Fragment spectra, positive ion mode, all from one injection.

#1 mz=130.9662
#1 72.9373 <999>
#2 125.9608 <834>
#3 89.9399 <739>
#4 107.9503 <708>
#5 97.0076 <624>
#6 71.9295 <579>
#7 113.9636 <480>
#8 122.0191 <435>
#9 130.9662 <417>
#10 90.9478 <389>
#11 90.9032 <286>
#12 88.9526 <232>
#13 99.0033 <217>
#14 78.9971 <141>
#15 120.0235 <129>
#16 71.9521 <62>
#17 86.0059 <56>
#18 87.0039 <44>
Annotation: Probably not a sample metabolite as such: iron adduct ion, FeC2H5NO2+. Confidence 0.97. RT = 3.1 min

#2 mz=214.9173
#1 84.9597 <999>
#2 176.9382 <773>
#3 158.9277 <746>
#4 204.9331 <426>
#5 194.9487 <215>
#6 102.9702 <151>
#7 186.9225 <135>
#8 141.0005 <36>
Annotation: Likely inorganic or metal-containing ion. Confidence 0.80. RT = 2.8 min

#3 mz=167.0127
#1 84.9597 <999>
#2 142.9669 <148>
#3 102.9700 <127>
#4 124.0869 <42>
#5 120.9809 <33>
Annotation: Probably not a sample metabolite as such: calcium adduct ion, CaC5H7N2O2+. Confidence 0.86. RT = 3.0 min

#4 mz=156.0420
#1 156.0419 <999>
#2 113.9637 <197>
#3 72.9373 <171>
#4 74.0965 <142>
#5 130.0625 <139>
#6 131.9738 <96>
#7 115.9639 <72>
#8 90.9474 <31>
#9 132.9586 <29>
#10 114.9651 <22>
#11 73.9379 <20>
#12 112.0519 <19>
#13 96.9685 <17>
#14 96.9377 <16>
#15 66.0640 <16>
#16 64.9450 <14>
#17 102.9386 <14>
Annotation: Likely inorganic or metal-containing ion. This scan alone may not settle the call. Confidence 0.78. RT = 2.7 min

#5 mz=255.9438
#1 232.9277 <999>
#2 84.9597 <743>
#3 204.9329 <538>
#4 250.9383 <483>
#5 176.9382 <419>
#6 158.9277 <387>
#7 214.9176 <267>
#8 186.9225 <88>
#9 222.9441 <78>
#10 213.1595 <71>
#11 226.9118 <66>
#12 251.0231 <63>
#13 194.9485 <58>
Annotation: Likely inorganic or metal-containing ion. Confidence 0.80. RT = 3.5 min

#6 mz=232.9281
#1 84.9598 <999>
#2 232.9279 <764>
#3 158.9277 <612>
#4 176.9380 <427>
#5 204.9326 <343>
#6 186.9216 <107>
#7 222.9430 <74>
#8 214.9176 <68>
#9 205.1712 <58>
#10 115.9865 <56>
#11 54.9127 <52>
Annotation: Likely inorganic or metal-containing ion. Confidence 0.80. RT = 3.5 min

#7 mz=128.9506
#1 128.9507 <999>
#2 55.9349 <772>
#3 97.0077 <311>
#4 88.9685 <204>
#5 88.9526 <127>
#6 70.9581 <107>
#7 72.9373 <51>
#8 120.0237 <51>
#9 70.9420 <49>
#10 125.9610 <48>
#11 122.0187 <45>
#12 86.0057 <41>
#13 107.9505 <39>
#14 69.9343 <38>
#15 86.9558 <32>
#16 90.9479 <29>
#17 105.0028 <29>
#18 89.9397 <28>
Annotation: Likely inorganic or metal-containing ion. Confidence 0.80. RT = 3.1 min

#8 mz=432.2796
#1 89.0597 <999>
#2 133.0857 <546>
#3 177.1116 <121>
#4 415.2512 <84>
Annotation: [M+NH4]+ of C18H38O10, probably Nonaethylene glycol, OCCOCCOCCOCCOCCOCCOCCOCCOCCO. Class: Organooxygen compounds. Confidence 0.87. RT = 2.6 min.
Peak formulas, by exact mass: 415.2512 = C18H39O10+; 177.1116 = C8H17O4+; 133.0857 = C6H13O3+; 89.0597 = C4H9O2+
Chance of each structure for C18H38O10 [M+NH4]+: Nonaethylene glycol, OCCOCCOCCOCCOCCOCCOCCOCCOCCO, p=87%; other, p=13%

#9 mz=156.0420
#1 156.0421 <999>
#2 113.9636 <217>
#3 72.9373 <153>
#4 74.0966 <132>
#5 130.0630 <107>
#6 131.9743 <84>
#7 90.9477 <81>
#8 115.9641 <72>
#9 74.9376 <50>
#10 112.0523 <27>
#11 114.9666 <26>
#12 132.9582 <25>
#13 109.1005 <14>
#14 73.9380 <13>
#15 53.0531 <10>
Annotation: Neutral losses: CO2 to 112.0523. No formula scored well. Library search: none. RT = 3.2 min

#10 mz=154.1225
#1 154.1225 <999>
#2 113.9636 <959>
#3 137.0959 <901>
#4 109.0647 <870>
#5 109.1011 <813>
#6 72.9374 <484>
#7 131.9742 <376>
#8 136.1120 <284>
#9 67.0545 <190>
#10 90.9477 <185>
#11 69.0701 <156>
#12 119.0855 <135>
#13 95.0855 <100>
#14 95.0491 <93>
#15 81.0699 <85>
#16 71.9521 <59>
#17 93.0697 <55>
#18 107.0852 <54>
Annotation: The ion is C9H16NO+. Confidence 0.99. RT = 2.8 min.
Peak formulas, by exact mass: 154.1225 = C9H16NO+ (precursor); 137.0959 = C9H13O+; 136.1120 = C9H14N+; 119.0855 = C9H11+; 109.1011 = C8H13+; 109.0647 = C7H9O+; 107.0852 = C8H11+; 95.0855 = C7H11+; 95.0491 = C6H7O+; 93.0697 = C7H9+; 81.0699 = C6H9+; 69.0701 = C5H9+; 67.0545 = C5H7+

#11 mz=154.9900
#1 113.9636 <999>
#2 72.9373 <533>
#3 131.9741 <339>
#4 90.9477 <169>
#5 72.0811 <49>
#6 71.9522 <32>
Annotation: Likely inorganic or metal-containing ion. Confidence 0.80. RT = 3.5 min

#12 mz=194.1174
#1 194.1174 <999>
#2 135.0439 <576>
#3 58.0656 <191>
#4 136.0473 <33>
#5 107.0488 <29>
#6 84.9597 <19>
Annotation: Tentatively (4-carboxyphenyl)methyl-trimethylazanium, C[N+](C)(C)Cc1ccc(C(=O)O)cc1 (C11H16NO2, [M]+). Confidence 0.58. RT = 3.2 min.
Peak formulas, by exact mass: 194.1174 = C11H16NO2+ (precursor); 135.0439 = C8H7O2+; 107.0488 = C7H7O+; 58.0656 = C3H8N+
Chance of each structure for C11H16NO2 [M]+: (4-carboxyphenyl)methyl-trimethylazanium, C[N+](C)(C)Cc1ccc(C(=O)O)cc1, p=58%; (3-carboxyphenyl)methyl-trimethylazanium, C[N+](C)(C)Cc1cccc(C(=O)O)c1, p=6%; other, p=36%

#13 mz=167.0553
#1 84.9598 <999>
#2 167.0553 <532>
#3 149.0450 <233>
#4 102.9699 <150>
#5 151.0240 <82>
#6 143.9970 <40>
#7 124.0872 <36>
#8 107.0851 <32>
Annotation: Ion formula probably C6H7N4O2+. This scan alone may not settle the call. Some main peaks are unassigned, so the spectrum may be mixed. RT = 2.9 min

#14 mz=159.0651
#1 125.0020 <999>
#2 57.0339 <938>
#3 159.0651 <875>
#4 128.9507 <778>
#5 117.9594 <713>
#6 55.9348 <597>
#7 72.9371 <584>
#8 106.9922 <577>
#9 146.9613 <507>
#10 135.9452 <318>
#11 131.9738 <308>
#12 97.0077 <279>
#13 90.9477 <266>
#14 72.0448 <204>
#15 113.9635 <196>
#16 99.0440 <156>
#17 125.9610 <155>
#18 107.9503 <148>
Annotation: Ion formula probably C7H11O4+. This scan alone may not settle the call. Some main peaks are unassigned, so the spectrum may be mixed. RT = 3.1 min

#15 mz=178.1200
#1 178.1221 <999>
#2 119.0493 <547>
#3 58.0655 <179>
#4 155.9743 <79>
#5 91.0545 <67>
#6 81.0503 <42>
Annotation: Ion C11H16NO+, likely [M+H]+ of C11H15NO; structure open. Confidence 0.85. RT = 3.4 min.
Peak formulas, by exact mass: 178.1221 = C11H16NO+ (precursor); 119.0493 = C8H7O+; 91.0545 = C7H7+; 58.0655 = C3H8N+

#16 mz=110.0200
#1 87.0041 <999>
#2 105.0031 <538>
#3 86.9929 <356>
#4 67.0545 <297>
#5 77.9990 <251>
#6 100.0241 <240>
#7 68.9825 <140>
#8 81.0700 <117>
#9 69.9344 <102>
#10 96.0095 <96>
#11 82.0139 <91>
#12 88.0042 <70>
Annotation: Probably not a sample metabolite as such: magnesium adduct ion, MgC2H4N3O+. This scan alone may not settle the call. Confidence 0.89. RT = 3.3 min

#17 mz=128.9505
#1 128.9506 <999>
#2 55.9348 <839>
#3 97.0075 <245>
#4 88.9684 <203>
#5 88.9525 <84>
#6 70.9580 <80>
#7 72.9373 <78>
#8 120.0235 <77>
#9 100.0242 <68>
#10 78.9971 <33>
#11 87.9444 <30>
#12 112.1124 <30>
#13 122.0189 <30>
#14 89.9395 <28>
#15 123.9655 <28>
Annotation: Likely inorganic or metal-containing ion. Confidence 0.80. RT = 2.6 min

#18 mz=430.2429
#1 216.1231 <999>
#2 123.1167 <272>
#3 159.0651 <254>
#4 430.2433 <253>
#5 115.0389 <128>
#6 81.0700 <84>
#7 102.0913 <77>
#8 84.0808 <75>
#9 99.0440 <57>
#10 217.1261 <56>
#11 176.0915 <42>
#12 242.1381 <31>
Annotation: [M+H]+ of C21H35NO8, probably COC(=O)CCC(=O)OCCN1C(C)(C)CC(OC(=O)CCC(=O)OC)CC1(C)C. Class: Carboxylic acids and derivatives. Confidence 0.78. RT = 3.1 min.
Peak formulas, by exact mass: 430.2433 = C21H36NO8+ (precursor); 216.1231 = C10H18NO4+; 176.0915 = C7H14NO4+; 159.0651 = C7H11O4+; 123.1167 = C9H15+; 115.0389 = C5H7O3+; 102.0913 = C5H12NO+; 99.0440 = C5H7O2+; 84.0808 = C5H10N+ tetrahydropyridinium (piperidine type); 81.0700 = C6H9+
Chance of each structure for C21H35NO8 [M+H]+: COC(=O)CCC(=O)OCCN1C(C)(C)CC(OC(=O)CCC(=O)OC)CC1(C)C, p=78%; other, p=22%

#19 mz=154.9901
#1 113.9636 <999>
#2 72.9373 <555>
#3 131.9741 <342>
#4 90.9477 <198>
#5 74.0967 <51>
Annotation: Likely inorganic or metal-containing ion. Confidence 0.80. RT = 2.9 min

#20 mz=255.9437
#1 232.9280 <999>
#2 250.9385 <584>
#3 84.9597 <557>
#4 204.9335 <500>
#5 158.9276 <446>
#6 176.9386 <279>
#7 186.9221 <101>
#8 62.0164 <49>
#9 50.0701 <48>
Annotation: Likely inorganic or metal-containing ion. Confidence 0.80. RT = 3.0 min

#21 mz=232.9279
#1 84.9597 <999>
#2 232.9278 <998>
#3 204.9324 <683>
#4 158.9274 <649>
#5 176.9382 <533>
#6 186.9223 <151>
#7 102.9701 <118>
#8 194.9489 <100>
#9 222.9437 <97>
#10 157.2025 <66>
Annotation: Likely inorganic or metal-containing ion. Confidence 0.80. RT = 3.0 min

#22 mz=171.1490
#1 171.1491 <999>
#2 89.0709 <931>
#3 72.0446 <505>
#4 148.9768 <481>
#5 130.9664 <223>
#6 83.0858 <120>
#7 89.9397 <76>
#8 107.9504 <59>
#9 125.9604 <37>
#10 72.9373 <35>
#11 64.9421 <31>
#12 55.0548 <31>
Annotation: Tentatively 3-Cyclohexyl-1,1-dimethylurea, CN(C)C(=O)NC1CCCCC1 (C9H18N2O, [M+H]+). Confidence 0.59. RT = 3.1 min.
Peak formulas, by exact mass: 171.1491 = C9H19N2O+ (precursor); 89.0709 = C3H9N2O+; 83.0858 = C6H11+; 72.0446 = C3H6NO+
Chance of each structure for C9H18N2O [M+H]+: 3-Cyclohexyl-1,1-dimethylurea, CN(C)C(=O)NC1CCCCC1, p=59%; other, p=41%

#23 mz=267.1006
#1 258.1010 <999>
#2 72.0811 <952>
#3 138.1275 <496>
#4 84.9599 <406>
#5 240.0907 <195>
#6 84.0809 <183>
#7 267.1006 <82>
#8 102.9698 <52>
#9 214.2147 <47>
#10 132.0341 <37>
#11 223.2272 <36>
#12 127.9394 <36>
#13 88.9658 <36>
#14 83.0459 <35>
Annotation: Neutral losses: HCN to 240.0907. No formula scored well. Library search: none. RT = 3.4 min

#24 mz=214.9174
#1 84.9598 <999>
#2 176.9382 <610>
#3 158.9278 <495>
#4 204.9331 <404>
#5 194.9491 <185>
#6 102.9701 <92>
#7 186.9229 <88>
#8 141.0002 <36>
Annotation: Likely inorganic or metal-containing ion. Confidence 0.80. RT = 3.3 min

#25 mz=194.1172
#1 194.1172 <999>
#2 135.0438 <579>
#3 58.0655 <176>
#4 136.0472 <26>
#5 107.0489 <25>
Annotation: Tentatively (4-carboxyphenyl)methyl-trimethylazanium, C[N+](C)(C)Cc1ccc(C(=O)O)cc1 (C11H16NO2, [M]+). Confidence 0.58. RT = 2.7 min.
Peak formulas, by exact mass: 194.1172 = C11H16NO2+ (precursor); 135.0438 = C8H7O2+; 107.0489 = C7H7O+; 58.0655 = C3H8N+
Chance of each structure for C11H16NO2 [M]+: (4-carboxyphenyl)methyl-trimethylazanium, C[N+](C)(C)Cc1ccc(C(=O)O)cc1, p=58%; (3-carboxyphenyl)methyl-trimethylazanium, C[N+](C)(C)Cc1cccc(C(=O)O)c1, p=6%; other, p=36%

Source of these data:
Instrument: Q Exactive
Study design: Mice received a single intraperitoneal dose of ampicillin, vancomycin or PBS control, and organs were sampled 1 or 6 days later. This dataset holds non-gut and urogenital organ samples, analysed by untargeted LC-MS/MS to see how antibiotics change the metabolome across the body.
This injection: run type: blank
Study: ABX 3D Mouse Plates 22-28
Repository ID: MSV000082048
